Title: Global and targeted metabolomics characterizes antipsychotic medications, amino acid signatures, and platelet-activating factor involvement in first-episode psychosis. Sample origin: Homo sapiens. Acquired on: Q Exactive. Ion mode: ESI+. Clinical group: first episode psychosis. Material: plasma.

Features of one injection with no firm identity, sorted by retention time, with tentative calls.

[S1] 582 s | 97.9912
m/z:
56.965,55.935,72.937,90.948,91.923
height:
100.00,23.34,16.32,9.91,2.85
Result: Likely inorganic or metal-containing ion. Confidence 0.80.

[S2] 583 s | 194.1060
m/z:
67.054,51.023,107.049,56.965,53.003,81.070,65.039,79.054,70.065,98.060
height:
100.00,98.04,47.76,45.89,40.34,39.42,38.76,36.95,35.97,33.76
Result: By mass alone: 70.065 C4H8N+. Possible markers: 70.065 (proline immonium).

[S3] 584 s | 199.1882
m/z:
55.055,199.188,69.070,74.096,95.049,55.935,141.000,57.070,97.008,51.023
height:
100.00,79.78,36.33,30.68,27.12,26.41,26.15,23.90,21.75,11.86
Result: Ion C12H24NO+, likely [M+H]+ of C12H23NO; structure open. The selected precursor is its M+1 isotope peak. Confidence 0.92.

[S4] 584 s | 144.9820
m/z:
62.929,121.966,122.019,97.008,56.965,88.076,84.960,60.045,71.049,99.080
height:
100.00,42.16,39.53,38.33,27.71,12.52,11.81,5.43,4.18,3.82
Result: Likely inorganic or metal-containing ion. A better scan would help confirm this. Confidence 0.78.

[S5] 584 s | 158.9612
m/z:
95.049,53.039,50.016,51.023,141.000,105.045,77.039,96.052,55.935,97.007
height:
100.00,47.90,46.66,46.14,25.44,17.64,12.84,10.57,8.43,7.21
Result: Unassigned.

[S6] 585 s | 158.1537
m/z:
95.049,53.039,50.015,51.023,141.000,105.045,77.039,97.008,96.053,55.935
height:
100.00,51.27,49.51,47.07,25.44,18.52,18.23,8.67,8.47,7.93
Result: Ion formula probably C9H20NO+. The call may need more than this one scan.

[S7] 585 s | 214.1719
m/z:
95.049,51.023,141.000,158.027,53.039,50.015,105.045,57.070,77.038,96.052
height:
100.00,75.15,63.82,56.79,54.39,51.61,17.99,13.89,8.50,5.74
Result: No annotation.

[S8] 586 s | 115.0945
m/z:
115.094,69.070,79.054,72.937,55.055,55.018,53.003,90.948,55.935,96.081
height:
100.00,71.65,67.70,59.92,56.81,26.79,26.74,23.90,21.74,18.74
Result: [M+H]+ of C6H11NO; best candidate, uncertain: Caprolactam, OC1=NCCCCC1. The selected precursor is its M+1 isotope peak. Confidence 0.67.
